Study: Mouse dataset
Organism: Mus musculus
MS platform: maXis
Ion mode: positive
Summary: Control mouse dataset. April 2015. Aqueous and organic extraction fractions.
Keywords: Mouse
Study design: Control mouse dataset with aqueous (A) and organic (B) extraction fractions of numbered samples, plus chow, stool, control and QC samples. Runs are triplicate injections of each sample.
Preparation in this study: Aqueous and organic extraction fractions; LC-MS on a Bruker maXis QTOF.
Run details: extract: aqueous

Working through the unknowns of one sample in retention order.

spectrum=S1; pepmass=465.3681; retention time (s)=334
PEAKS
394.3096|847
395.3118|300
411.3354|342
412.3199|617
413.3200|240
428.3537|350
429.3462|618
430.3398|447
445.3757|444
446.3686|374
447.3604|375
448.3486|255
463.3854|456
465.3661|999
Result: Likely 1,3-diaminopropane-CA, CC(CCC(=O)NCCCN)C1CCC2C3C(O)CC4CC(O)CCC4(C)C3CC(O)C12C or a close isomer (C27H48N2O4, [M+H]+).

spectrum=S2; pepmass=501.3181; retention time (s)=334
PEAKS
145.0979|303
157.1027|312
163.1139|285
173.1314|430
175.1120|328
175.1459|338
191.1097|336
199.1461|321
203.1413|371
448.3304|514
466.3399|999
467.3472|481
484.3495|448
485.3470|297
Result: Tentative composition C30H45O6+. A better scan would help confirm this.

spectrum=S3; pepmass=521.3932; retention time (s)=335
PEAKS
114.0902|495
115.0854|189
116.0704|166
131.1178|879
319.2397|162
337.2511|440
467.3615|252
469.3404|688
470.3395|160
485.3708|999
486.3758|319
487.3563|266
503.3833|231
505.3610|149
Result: C30H53N2O5+; most likely C30H52N2O5 as [M+H]+. No structure assigned. Class: Steroids and steroid derivatives.
Fragment ions: 505.3610 = C29H49N2O5+ (loss of CH4) | 503.3833 = C30H51N2O4+ (loss of H2O) | 485.3708 = C30H49N2O3+ (loss of 2 H2O) | 470.3395 = C30H46O4+• | 469.3404 = C29H45N2O3+ (loss of CH8O2) | 467.3615 = C30H47N2O2+ (loss of 3 H2O) | 131.1178 = C6H15N2O+ | 116.0704 = C5H10NO2+ | 115.0854 = C5H11N2O+ | 114.0902 = C6H12NO+
Candidates for C30H52N2O5 [M+H]+, with the chance of each: 0.14 CC(=O)NCCCCNC(=O)CCC(C)C1CCC2C3C(O)C(O)C4CC(O)CCC4(C)C3CCC12C (in silico) | 0.03 N-acetyl-putrescine-CA, CC(=O)NCCCCNC(=O)CCC(C)C1CCC2C3C(O)CC4CC(O)CCC4(C)C3CC(O)C12C (in silico) | 0.03 CCCNC(=O)CCNC(=O)CCC(C)C1CCC2C3C(O)CC4CC(O)CCC4(C)C3CC(O)C12C | 0.80 none of these

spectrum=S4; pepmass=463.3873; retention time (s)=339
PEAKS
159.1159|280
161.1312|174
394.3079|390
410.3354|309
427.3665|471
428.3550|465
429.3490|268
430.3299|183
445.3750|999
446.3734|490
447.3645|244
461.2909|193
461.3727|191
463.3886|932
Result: Ion formula C28H51N2O3+; adduct and structure open.

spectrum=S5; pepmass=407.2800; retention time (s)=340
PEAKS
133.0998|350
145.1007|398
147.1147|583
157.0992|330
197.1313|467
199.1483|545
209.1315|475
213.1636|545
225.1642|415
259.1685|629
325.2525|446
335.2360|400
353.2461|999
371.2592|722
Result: Ion formula C24H39O5+; adduct and structure open.

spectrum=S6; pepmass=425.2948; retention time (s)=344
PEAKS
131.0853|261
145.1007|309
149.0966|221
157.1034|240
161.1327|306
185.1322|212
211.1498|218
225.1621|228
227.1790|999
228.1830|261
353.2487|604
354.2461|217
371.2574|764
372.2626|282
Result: Fragments with one fitting formula: 161.1327 C12H17+, 145.1007 C11H13+, 131.0853 C10H11+. No confident formula. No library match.

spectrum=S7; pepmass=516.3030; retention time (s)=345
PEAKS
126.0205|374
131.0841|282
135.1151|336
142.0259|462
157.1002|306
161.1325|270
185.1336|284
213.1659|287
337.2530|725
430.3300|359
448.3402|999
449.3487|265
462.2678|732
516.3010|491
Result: Neutral losses: 3 H2O to 462.2678. Fragments with one fitting formula: 161.1325 C12H17+, 157.1002 C12H13+, 131.0841 C10H11+. No confident formula. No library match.

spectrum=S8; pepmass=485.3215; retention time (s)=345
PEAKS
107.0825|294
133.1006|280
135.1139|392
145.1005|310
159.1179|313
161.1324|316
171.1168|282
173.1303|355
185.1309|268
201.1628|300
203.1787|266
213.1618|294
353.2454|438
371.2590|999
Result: Tentative composition C28H46NaO5+. A better scan would help confirm this.
Fragment ions: 353.2454 = C22H34NaO2+ (loss of C6H12O3) | 213.1618 = C16H21+ | 203.1787 = C15H23+ | 201.1628 = C15H21+ | 185.1309 = C14H17+ | 171.1168 = C13H15+ | 161.1324 = C12H17+ | 145.1005 = C11H13+ | 133.1006 = C10H13+

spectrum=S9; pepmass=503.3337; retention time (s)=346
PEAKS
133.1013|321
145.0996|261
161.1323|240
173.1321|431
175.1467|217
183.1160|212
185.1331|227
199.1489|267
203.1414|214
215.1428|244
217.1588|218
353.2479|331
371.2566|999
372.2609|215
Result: Tentative composition C30H47O6+. A better scan would help confirm this.
Fragment ions: 371.2566 = C24H35O3+ (loss of C6H12O3) | 353.2479 = C24H33O2+ (loss of C6H14O4) | 217.1588 = C15H21O+ | 215.1428 = C15H19O+ | 203.1414 = C14H19O+ | 183.1160 = C14H15+ | 175.1467 = C13H19+ | 173.1321 = C13H17+ | 161.1323 = C12H17+ | 145.0996 = C11H13+ | 133.1013 = C10H13+

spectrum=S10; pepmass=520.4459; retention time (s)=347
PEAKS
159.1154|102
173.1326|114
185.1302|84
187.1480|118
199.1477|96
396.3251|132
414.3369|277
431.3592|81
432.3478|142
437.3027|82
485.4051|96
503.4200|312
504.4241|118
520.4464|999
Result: C31H58N3O3+; most likely C31H57N3O3 as [M+H]+. No structure assigned. Class: Steroids and steroid derivatives. A better scan would help confirm this.
Fragment ions: 520.4464 = C31H58N3O3+ (precursor) | 503.4200 = C31H55N2O3+ (loss of NH3) | 432.3478 = C27H46NO3+ (loss of C4H12N2) | 431.3592 = C27H47N2O2+ (loss of C4H11NO) | 199.1477 = C15H19+ | 187.1480 = C14H19+ | 173.1326 = C13H17+ | 159.1154 = C12H15+
Candidates for C31H57N3O3 [M+H]+, with the chance of each: 0.07 CC(CCC(=O)NCCCNCCCCN)C1CCC2C3CC(O)C4CC(O)CCC4(C)C3CCC12C (in silico) | 0.03 CC(CCC(=O)NCCCCNCCCN)C1CCC2C3CCC4CC(O)CCC4(C)C3CC(O)C12C (in silico) | 0.90 none of these

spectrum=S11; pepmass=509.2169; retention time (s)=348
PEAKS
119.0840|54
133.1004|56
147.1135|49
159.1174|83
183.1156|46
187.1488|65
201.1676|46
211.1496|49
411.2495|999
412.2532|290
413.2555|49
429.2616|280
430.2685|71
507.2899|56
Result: C24H38NaO8S+; most likely C24H38O8S as [M+Na]+. No structure assigned. Class: Steroids and steroid derivatives.
Fragment ions: 429.2616 = C24H38NaO5+ (loss of SO3) | 411.2495 = C24H36NaO4+ (loss of H2O4S) | 211.1496 = C13H23S+ | 183.1156 = C14H15+ | 133.1004 = C10H13+
Candidates for C24H38O8S [M+Na]+, with the chance of each: 0.05 CC(CCC(=O)O)C1CCC2C3C(O)CC4CC(OS(=O)(=O)O)CCC4(C)C3CC(=O)C12C (in silico) | 0.05 CC(CCC(=O)O)C1CCC2C3C(=O)CC4CC(OS(=O)(=O)O)CCC4(C)C3CC(O)C12C (in silico) | 0.90 none of these

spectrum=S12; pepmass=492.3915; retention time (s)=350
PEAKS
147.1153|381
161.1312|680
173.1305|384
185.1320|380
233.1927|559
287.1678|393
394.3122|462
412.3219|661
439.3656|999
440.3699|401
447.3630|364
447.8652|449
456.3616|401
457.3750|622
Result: Fragments with one fitting formula: 161.1312 C12H17+, 147.1153 C11H15+. No confident formula. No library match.

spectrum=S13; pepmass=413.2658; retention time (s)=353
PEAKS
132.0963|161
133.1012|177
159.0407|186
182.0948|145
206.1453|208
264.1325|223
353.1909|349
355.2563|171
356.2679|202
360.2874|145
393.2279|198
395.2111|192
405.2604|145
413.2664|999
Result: Tentative composition C24H38NaO4+. Some main peaks are unassigned, so the spectrum may be mixed.

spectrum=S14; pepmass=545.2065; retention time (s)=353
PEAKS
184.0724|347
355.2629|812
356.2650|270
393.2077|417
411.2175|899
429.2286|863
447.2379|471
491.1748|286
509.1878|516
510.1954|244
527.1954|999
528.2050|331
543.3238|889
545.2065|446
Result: Neutral losses: H2O to 527.1954, 3 H2O to 491.1748. No confident formula. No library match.

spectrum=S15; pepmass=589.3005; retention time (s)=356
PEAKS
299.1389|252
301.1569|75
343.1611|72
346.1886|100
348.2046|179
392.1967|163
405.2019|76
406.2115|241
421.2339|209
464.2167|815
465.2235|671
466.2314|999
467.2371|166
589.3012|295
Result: C33H41N4O6+; most likely C33H40N4O6 as [M+H]+. No structure assigned. Class: Tetrapyrroles and derivatives.
Fragment ions: 589.3012 = C33H41N4O6+ (precursor) | 466.2314 = C26H32N3O5+ (loss of C7H9NO) | 465.2235 = C28H33O6+ (loss of C5H8N4) | 464.2167 = C26H30N3O5+ (loss of C7H11NO) | 406.2115 = C24H28N3O3+ (loss of C9H13NO3) | 348.2046 = C22H26N3O+ | 346.1886 = C22H24N3O+ | 343.1611 = C14H23N4O6+ | 301.1569 = C22H21O+ | 299.1389 = C17H19N2O3+
Candidates for C33H40N4O6 [M+H]+, with the chance of each: 0.13 CC=C1C(=CC2=NC(=Cc3[nH]c(CC4NC(=O)C(CC)=C4C)c(C)c3CCC(=O)O)C(CCC(=O)O)=C2C)NC(=O)C1C (in silico) | 0.87 none of these

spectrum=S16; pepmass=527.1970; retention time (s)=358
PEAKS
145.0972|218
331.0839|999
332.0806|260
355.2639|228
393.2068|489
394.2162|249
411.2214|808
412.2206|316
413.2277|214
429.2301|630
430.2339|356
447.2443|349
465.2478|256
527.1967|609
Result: No confident formula. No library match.

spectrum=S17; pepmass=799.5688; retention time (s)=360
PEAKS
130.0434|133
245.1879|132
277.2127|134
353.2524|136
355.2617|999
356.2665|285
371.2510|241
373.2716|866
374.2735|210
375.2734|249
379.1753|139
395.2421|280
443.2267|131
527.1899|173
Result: Tentative composition C48H79O9+. This ion alone may not settle the call.
Fragment ions: 443.2267 = C22H35O9+ | 395.2421 = C22H35O6+ | 379.1753 = C20H27O7+ | 373.2716 = C24H37O3+ | 355.2617 = C24H35O2+ | 353.2524 = C17H37O7+ | 245.1879 = C17H25O+

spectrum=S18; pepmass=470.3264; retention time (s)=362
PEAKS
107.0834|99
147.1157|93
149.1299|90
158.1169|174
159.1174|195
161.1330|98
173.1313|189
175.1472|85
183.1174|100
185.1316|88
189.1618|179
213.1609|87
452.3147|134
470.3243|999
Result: Ion formula C29H44NO4+; adduct and structure open.

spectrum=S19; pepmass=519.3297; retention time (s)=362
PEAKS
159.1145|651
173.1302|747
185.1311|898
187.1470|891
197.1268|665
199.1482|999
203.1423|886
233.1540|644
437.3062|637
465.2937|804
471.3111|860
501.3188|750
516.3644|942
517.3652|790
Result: Tentative composition C30H47O7+.
Fragment ions: 501.3188 = C30H45O6+ (loss of H2O) | 471.3111 = C29H43O5+ (loss of CH4O2) | 233.1540 = C15H21O2+ | 203.1423 = C14H19O+ | 199.1482 = C15H19+ | 187.1470 = C14H19+ | 185.1311 = C14H17+

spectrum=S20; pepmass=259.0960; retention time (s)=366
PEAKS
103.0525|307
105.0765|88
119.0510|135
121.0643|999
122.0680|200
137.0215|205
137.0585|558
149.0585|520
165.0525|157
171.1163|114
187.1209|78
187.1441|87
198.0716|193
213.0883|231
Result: Fragments with one fitting formula: 171.1163 C13H15+. No confident formula. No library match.

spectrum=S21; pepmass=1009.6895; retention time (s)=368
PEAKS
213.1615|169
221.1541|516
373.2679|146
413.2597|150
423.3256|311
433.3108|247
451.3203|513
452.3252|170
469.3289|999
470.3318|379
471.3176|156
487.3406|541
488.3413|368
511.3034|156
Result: No confident formula. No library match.

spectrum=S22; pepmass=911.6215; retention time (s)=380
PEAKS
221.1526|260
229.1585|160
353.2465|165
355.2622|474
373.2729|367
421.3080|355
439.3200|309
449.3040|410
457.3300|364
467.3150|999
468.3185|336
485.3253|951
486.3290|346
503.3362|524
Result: No confident formula. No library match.

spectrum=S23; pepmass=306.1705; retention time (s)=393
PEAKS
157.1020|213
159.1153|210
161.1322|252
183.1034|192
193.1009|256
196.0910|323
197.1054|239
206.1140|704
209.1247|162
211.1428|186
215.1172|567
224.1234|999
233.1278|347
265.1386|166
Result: Fragments with one fitting formula: 161.1322 C12H17+, 159.1153 C12H15+. No confident formula. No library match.

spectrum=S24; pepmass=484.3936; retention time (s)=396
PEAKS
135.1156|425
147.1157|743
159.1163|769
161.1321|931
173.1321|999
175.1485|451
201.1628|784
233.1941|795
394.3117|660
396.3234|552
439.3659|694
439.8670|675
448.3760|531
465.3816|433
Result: Fragments with one fitting formula: 173.1321 C13H17+, 161.1321 C12H17+, 159.1163 C12H15+, 147.1157 C11H15+, 135.1156 C10H15+. No confident formula. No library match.

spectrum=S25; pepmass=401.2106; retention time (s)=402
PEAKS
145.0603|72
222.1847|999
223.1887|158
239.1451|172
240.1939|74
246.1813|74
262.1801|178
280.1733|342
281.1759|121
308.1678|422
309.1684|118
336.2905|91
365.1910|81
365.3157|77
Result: Fragments with one fitting formula: 145.0603 C5H9N2O3+. Tentative formulas, best first: C19H33N2O5S+, score 0.31. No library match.

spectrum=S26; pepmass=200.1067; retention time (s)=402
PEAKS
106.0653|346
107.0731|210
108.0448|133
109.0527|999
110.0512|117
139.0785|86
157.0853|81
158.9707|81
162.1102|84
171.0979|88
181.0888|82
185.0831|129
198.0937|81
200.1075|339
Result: C13H14NO+; most likely C13H13NO as [M+H]+. No structure assigned.
Fragment ions: 200.1075 = C13H14NO+ (precursor) | 185.0831 = C12H11NO+• | 109.0527 = C6H7NO+• | 108.0448 = C6H6NO+ (loss of C7H8) | 107.0731 = C7H9N+• | 106.0653 = C7H8N+ (loss of C6H6O)
Candidates for C13H13NO [M+H]+, with the chance of each: 0.15 p-(p-Toluidino)phenol, Cc1ccc(Nc2ccc(O)cc2)cc1 | 0.08 3-(4-methylanilino)phenol, Cc1ccc(Nc2cccc(O)c2)cc1 | 0.03 4-(3-methylanilino)phenol, Cc1cccc(Nc2ccc(O)cc2)c1 | 0.74 none of these

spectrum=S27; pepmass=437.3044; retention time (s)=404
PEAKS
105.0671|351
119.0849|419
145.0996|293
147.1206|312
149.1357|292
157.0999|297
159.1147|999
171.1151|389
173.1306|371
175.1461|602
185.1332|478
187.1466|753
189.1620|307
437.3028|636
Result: Ion formula C29H41O3+; adduct and structure open. A better scan would help confirm this.

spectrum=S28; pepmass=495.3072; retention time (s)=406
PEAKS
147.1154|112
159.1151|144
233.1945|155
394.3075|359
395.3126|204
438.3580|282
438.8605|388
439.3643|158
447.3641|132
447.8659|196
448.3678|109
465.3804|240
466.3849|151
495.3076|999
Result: Tentative composition C29H44NaO5+. This ion alone may not settle the call.

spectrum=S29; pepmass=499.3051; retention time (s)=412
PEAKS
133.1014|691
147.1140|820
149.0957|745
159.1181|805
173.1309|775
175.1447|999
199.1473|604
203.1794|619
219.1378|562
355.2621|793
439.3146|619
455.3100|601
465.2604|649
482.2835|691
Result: Tentative composition C30H43O6+.
